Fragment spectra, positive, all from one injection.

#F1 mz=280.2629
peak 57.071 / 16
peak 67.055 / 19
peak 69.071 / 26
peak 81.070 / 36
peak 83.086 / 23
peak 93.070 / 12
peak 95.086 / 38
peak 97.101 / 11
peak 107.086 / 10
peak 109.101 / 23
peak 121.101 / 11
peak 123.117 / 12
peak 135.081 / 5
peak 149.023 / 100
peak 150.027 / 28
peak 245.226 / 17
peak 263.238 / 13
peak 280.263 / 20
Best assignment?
Composition C18H34NO+; not identified further. Eluted at 2.8 min.
Peak formulas, by exact mass: 57.071 C4H9+; 67.055 C5H7+; 69.071 C5H9+; 81.070 C6H9+ (loss of C12H25NO); 83.086 C6H11+ (loss of C12H23NO); 93.070 C7H9+ (loss of C11H25NO); 95.086 C7H11+ (loss of C11H23NO); 97.101 C7H13+ (loss of C11H21NO); 107.086 C8H11+ (loss of C10H23NO); 109.101 C8H13+ (loss of C10H21NO); 121.101 C9H13+ (loss of C9H21NO); 123.117 C9H15+ (loss of C9H19NO); 135.081 C9H11O+ (loss of C9H23N); 263.238 C18H31O+ (loss of NH3); 280.263 precursor

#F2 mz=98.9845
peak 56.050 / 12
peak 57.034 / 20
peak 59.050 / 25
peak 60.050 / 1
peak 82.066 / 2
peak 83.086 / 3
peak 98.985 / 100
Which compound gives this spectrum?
Composition H4O4P+; not identified further. May be an in-source fragment. Eluted at 3.9 min.

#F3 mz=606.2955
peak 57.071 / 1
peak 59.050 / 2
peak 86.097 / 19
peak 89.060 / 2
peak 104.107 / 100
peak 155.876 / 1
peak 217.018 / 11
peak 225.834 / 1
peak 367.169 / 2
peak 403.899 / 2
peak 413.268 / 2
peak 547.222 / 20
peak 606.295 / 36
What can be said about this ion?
A weak lead: LPC 22:6, C30H50NO7P, [M+K]+. Another ion of the same compound would help confirm this. Eluted at 3.0 min.
Peak formulas, by exact mass: 86.097 C5H12N+; 104.107 C5H14NO+; 547.222 C27H41KO7P+ (loss of C3H9N); 606.295 precursor

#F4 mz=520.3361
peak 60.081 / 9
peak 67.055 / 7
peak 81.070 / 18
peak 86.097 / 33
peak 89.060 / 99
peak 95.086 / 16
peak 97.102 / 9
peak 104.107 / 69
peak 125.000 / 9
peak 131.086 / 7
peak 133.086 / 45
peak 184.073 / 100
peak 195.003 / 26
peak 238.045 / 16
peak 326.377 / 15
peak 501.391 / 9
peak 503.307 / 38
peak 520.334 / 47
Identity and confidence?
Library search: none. No formula scored well. Fragments with one fitting formula: 133.086 C6H13O3+, 131.086 C10H11+, 104.107 C5H14NO+, 97.102 C7H13+, 95.086 C7H11+, 89.060 C4H9O2+, 86.097 C5H12N+, 81.070 C6H9+, 67.055 C5H7+, 60.081 C3H10N+. Commonly read as 133.086 (polyethylene glycol unit), 104.107 (choline), 89.060 (polyethylene glycol unit), though other structures fit. Eluted at 5.6 min.

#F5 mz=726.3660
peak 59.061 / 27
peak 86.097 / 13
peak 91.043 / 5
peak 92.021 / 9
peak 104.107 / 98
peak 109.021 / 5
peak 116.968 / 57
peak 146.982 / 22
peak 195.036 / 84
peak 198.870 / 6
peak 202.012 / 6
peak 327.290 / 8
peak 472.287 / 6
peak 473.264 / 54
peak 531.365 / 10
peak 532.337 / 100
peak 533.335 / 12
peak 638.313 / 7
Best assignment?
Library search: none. No formula scored well. Fragments with one fitting formula: 104.107 C5H14NO+, 86.097 C5H12N+. Commonly read as 104.107 (choline), though other structures fit. Eluted at 4.5 min.

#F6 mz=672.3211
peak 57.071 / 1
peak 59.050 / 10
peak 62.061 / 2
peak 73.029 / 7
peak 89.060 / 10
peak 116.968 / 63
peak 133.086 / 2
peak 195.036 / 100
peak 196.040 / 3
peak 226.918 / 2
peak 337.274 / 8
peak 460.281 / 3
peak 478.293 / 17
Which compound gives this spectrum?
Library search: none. No formula scored well. Fragments with one fitting formula: 89.060 C4H9O2+, 73.029 C3H5O2+. Eluted at 3.5 min.

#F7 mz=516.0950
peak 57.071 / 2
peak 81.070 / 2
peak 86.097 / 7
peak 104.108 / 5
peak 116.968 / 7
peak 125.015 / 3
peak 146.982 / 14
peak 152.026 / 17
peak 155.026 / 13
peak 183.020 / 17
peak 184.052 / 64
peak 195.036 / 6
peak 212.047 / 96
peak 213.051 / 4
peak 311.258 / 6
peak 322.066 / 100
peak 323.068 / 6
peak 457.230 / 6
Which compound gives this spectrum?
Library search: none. No formula scored well. Fragments with one fitting formula: 104.108 C5H14NO+, 86.097 C5H12N+. Eluted at 2.9 min.

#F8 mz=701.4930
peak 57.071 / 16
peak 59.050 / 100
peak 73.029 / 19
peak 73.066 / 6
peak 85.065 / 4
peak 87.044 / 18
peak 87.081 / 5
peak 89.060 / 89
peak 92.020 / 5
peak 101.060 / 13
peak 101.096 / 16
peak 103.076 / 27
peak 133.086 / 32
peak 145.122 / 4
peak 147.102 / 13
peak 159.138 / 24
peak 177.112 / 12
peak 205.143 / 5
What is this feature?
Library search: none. No formula scored well. Fragments with one fitting formula: 133.086 C6H13O3+, 103.076 C5H11O2+, 101.096 C6H13O+, 101.060 C5H9O2+, 89.060 C4H9O2+, 87.044 C4H7O2+, 73.029 C3H5O2+. Commonly read as 133.086 (polyethylene glycol unit), 89.060 (polyethylene glycol unit), though other structures fit. Eluted at 2.9 min.

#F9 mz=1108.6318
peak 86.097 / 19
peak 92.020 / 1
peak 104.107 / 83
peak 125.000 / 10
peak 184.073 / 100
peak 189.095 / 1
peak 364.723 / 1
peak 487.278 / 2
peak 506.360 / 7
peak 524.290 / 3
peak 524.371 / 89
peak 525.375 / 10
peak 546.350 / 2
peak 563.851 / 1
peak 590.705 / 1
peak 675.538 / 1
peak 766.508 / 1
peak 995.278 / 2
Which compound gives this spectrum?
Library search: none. No formula scored well. Fragments with one fitting formula: 104.107 C5H14NO+, 86.097 C5H12N+. Commonly read as 104.107 (choline), though other structures fit. Eluted at 5.1 min.

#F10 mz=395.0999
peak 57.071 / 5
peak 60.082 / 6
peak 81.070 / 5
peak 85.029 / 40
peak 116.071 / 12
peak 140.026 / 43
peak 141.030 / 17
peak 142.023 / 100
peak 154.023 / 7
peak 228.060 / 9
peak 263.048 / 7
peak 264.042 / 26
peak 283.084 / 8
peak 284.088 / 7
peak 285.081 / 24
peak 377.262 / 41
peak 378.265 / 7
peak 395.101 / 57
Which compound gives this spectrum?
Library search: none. No formula scored well. Fragments with one fitting formula: 116.071 C5H10NO2+, 85.029 C4H5O2+. Commonly read as 85.029 (the acylcarnitine marker), though other structures fit. Eluted at 2.4 min.

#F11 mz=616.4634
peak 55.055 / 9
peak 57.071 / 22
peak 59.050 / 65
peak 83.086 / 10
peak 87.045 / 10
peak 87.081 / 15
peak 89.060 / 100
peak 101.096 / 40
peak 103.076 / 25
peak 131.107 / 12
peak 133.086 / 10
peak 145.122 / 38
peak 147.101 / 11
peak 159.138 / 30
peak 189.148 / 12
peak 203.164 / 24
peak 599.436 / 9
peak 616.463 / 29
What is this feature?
[M+NH4]+ of C30H62O11; a weak lead is CCCCCCCCCCOCCOCCOCCOCCOCCOCCOCCOCCOCCOCCO or something close to it. Class: Organooxygen compounds. Eluted at 2.3 min.
Peak formulas, by exact mass: 55.055 C4H7+; 57.071 C4H9+; 59.050 C3H7O+; 83.086 C6H11+; 87.045 C4H7O2+; 87.081 C5H11O+; 89.060 C4H9O2+; 101.096 C6H13O+; 103.076 C5H11O2+; 131.107 C7H15O2+; 133.086 C6H13O3+; 145.122 C8H17O2+; 147.101 C7H15O3+; 159.138 C9H19O2+; 189.148 C10H21O3+; 203.164 C11H23O3+; 616.463 precursor

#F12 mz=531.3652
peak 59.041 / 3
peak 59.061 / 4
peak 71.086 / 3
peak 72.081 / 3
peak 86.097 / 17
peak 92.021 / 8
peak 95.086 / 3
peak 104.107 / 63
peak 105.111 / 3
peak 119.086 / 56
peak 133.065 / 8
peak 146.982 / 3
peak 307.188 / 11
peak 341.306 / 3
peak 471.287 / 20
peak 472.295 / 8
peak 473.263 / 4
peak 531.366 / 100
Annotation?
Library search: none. No formula scored well. Fragments with one fitting formula: 119.086 C9H11+, 104.107 C5H14NO+. Commonly read as 104.107 (choline), though other structures fit. Eluted at 4.9 min.

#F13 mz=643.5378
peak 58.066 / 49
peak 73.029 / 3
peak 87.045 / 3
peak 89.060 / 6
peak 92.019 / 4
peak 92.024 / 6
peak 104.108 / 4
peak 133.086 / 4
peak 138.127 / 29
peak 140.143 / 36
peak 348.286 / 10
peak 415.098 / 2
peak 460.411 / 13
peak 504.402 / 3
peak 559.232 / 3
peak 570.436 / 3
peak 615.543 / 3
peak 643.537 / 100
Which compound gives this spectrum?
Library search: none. No formula scored well. Fragments with one fitting formula: 133.086 C6H13O3+, 104.108 C5H14NO+, 92.024 C4H2N3+, 89.060 C4H9O2+, 87.045 C4H7O2+, 73.029 C3H5O2+. Eluted at 3.6 min.

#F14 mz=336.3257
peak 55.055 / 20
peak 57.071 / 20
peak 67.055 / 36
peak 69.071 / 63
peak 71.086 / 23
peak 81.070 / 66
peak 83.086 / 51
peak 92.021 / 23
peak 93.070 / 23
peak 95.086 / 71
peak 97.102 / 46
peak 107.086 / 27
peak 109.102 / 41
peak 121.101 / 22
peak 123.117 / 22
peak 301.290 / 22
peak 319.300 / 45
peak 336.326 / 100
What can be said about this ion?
A weak lead: FA 22:2 amide, C22H41NO, [M+H]+. Eluted at 6.0 min.
Peak formulas, by exact mass: 55.055 C4H7+; 57.071 C4H9+; 67.055 C5H7+; 69.071 C5H9+; 71.086 C5H11+; 81.070 C6H9+; 83.086 C6H11+; 93.070 C7H9+; 95.086 C7H11+; 97.102 C7H13+; 107.086 C8H11+; 109.102 C8H13+; 121.101 C9H13+; 123.117 C9H15+; 301.290 C22H37+ (loss of H2O + NH3); 319.300 C22H39O+ (loss of NH3); 336.326 precursor

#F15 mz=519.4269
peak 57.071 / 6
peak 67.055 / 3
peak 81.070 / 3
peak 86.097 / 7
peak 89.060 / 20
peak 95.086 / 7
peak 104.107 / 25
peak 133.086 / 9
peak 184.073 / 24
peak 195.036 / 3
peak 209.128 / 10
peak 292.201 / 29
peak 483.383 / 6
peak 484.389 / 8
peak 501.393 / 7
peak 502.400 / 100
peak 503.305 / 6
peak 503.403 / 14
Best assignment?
Best ion formula, uncertain: C30H55N4O3+. Eluted at 5.4 min.

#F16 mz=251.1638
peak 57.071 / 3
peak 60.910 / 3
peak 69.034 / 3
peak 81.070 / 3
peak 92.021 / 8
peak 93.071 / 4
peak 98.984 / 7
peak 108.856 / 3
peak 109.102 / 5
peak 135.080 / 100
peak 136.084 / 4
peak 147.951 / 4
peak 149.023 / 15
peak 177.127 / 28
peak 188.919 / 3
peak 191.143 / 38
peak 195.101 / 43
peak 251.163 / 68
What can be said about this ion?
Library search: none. No formula scored well. Neutral losses: C2H4O2 to 191.143. Fragments with one fitting formula: 135.080 C9H11O+, 109.102 C8H13+. Eluted at 3.0 min.

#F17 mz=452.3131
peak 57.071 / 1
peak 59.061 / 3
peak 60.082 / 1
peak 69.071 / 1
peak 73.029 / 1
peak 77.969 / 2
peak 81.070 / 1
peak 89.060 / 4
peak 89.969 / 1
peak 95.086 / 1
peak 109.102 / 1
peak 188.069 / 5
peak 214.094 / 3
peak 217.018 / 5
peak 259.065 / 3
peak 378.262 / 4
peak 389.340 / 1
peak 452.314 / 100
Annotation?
Composition C27H43NNaO3+; not identified further. Another ion of the same compound would help confirm this. Eluted at 5.8 min.

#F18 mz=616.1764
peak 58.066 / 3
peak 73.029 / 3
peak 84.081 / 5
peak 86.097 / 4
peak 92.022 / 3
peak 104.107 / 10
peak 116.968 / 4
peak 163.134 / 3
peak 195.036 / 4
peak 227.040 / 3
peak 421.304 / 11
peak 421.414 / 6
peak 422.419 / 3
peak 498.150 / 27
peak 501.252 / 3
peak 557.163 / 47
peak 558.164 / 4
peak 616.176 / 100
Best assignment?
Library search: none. No formula scored well. Fragments with one fitting formula: 104.107 C5H14NO+, 86.097 C5H12N+, 84.081 C5H10N+, 73.029 C3H5O2+. Commonly read as 104.107 (choline), though other structures fit. Eluted at 4.5 min.

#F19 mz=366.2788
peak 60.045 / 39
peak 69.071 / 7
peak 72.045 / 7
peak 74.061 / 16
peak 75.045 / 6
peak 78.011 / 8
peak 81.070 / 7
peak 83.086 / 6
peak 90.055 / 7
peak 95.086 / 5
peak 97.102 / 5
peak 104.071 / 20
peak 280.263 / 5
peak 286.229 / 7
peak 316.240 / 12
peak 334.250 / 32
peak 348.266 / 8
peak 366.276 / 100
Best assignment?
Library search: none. No formula scored well. Fragments with one fitting formula: 104.071 C4H10NO2+, 97.102 C7H13+, 95.086 C7H11+, 90.055 C3H8NO2+, 83.086 C6H11+, 81.070 C6H9+, 75.045 C3H7O2+, 74.061 C3H8NO+, 72.045 C3H6NO+, 69.071 C5H9+. Eluted at 3.9 min.

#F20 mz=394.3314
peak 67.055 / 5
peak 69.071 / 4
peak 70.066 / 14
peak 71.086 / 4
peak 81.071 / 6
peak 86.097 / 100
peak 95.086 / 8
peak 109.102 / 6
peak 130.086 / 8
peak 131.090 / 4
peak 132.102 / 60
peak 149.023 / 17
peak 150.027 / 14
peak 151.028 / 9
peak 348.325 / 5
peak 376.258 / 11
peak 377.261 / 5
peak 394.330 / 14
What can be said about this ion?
A weak lead: FA 18:2 amide of leucine, C24H43NO3, [M+H]+. This scan alone may not settle the call. Eluted at 5.2 min.
Peak formulas, by exact mass: 67.055 C5H7+; 69.071 C5H9+; 70.066 C4H8N+; 71.086 C5H11+; 81.071 C6H9+; 86.097 C5H12N+; 95.086 C7H11+; 109.102 C8H13+; 130.086 C6H12NO2+; 132.102 C6H14NO2+; 394.330 precursor

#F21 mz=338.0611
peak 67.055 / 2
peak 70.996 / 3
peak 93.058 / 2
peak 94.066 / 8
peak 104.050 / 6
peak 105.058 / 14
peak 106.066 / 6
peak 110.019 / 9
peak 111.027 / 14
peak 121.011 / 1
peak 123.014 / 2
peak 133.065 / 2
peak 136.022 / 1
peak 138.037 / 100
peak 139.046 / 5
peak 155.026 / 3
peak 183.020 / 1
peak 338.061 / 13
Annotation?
Best ion formula, uncertain: C16H17ClNO3S+. Eluted at 2.7 min.
Peak formulas, by exact mass: 94.066 C6H8N+; 104.050 C7H6N+; 105.058 C7H7N+•; 106.066 C7H8N+; 111.027 C6H7S+; 138.037 C7H8NS+; 338.061 precursor

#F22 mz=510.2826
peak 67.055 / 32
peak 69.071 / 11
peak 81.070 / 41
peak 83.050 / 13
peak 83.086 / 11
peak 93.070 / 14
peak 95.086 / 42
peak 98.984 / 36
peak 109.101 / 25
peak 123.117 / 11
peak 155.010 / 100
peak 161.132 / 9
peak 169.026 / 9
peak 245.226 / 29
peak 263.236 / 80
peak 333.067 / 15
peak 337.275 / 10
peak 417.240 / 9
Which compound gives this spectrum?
Best ion formula, uncertain: C23H45NO9P+. Eluted at 3.0 min.
Peak formulas, by exact mass: 67.055 C5H7+; 69.071 C5H9+; 81.070 C6H9+; 83.050 C5H7O+; 83.086 C6H11+; 93.070 C7H9+; 95.086 C7H11+; 98.984 H4O4P+; 109.101 C8H13+; 123.117 C9H15+; 155.010 C3H8O5P+; 161.132 C12H17+; 169.026 C4H10O5P+; 337.275 C21H37O3+ (loss of C2H8NO6P)

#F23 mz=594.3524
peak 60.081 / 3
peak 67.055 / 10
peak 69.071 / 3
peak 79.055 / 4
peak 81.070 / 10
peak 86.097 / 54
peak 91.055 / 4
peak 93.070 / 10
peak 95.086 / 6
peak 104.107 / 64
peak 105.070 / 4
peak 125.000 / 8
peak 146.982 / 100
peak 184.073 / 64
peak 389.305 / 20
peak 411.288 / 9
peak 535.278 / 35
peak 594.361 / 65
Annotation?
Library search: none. No formula scored well. Fragments with one fitting formula: 104.107 C5H14NO+, 95.086 C7H11+, 93.070 C7H9+, 86.097 C5H12N+, 81.070 C6H9+, 67.055 C5H7+. Commonly read as 104.107 (choline), though other structures fit. Eluted at 3.8 min.

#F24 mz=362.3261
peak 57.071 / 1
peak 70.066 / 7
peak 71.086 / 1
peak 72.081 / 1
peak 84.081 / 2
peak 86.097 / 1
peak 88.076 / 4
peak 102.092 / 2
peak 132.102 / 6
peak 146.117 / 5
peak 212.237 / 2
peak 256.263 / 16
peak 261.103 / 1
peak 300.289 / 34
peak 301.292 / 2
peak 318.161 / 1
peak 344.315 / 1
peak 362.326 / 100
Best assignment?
Composition C20H44NO4+; not identified further. Eluted at 2.3 min.

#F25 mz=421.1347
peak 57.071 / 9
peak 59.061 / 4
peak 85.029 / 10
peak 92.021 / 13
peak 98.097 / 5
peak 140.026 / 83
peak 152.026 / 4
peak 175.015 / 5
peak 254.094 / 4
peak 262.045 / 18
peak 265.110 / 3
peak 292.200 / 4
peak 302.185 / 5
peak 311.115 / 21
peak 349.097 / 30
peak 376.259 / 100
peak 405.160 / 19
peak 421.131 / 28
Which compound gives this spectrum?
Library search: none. No formula scored well. Fragments with one fitting formula: 98.097 C6H12N+, 85.029 C4H5O2+. Eluted at 2.6 min.

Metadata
Species: Homo sapiens
Mass spectrometer: Q-Exactive MS
Study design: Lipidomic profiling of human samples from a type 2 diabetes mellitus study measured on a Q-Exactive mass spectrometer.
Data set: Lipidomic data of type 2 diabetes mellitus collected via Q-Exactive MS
